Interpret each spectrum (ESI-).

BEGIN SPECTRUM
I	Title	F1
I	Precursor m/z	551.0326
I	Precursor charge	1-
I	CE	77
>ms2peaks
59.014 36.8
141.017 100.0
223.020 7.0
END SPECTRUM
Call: Likely salt cluster ion: C14H21O14Na6-. Confidence 0.94. tR 8.9 min.

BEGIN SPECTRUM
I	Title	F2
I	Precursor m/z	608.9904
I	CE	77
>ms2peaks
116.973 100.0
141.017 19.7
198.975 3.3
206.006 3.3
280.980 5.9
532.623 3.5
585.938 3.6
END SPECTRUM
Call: Reads as inorganic or metal-containing ion. Confidence 0.80. tR 8.9 min.

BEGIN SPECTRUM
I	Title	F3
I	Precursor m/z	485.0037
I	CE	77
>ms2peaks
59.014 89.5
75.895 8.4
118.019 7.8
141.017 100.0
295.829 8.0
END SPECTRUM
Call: Likely salt cluster ion: C12H18O12Na4K-. A better scan would help confirm this. Confidence 0.80. tR 8.9 min.

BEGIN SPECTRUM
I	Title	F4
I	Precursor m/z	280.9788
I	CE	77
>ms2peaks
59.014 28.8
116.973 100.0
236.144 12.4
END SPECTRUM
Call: Likely salt cluster ion: C6H9O6ClNa3-. A better scan would help confirm this. Confidence 0.93. tR 8.9 min.

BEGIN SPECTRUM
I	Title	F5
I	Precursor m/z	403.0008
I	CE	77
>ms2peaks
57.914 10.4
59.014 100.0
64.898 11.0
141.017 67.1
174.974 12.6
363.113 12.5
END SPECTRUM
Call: Likely salt cluster ion: C10H15O10Na3K-. Confidence 0.97. tR 9.0 min.

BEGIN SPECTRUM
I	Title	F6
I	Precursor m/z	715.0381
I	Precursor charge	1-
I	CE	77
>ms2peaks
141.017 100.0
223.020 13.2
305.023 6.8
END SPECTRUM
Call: Likely salt cluster ion: C18H27O18Na8-. Confidence 0.65. tR 8.9 min.

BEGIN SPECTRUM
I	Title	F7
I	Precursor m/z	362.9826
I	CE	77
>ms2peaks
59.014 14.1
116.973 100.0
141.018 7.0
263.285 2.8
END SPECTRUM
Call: Likely salt cluster ion: C8H12O8ClNa4-. Confidence 0.97. tR 8.9 min.

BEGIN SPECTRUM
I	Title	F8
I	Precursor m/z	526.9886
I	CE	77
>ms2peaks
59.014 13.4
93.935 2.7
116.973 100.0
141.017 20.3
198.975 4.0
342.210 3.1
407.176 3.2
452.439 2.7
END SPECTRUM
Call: Reads as inorganic or metal-containing ion. Confidence 0.80. tR 8.9 min.

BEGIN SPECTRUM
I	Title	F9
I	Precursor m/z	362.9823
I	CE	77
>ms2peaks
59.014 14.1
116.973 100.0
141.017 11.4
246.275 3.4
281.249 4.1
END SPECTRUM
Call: Likely salt cluster ion: C8H12O8ClNa4-. Confidence 0.97. tR 9.0 min.

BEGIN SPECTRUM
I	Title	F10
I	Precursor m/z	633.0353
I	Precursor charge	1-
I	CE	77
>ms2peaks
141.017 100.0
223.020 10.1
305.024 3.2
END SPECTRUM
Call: Likely salt cluster ion: C16H24O16Na7-. Confidence 0.73. tR 8.9 min.

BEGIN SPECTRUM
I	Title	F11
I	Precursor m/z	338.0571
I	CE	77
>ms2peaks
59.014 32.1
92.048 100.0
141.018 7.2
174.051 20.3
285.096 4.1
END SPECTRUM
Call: No annotation. tR 9.0 min.

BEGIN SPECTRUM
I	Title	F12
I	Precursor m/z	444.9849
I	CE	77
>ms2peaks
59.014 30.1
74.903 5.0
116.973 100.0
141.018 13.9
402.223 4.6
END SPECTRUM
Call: Reads as inorganic or metal-containing ion. A better scan would help confirm this. Confidence 0.78. tR 9.0 min.

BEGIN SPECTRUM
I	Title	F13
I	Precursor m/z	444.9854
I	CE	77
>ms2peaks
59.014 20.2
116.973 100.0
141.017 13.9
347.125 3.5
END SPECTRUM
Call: Reads as inorganic or metal-containing ion. A better scan would help confirm this. Confidence 0.78. tR 8.9 min.

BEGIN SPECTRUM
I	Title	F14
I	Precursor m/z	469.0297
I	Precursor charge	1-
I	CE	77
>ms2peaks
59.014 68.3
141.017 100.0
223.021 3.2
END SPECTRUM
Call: Likely salt cluster ion: C12H18O12Na5-. Confidence 0.92. tR 8.9 min.

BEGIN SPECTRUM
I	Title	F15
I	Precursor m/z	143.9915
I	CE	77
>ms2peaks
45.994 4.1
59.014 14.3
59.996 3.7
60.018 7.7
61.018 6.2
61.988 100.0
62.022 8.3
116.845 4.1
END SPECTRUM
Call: Likely salt cluster ion: C2H3NO5Na-. Confidence 0.97. tR 8.9 min.

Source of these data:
Sample origin: Escherichia coli
Acquired on: Thermo Orbitrap Exploris 240
Sample metadata: dose: 4x MIC; time: 0 h; strain: clinical isolate; material: bacterial cell pellet
Title: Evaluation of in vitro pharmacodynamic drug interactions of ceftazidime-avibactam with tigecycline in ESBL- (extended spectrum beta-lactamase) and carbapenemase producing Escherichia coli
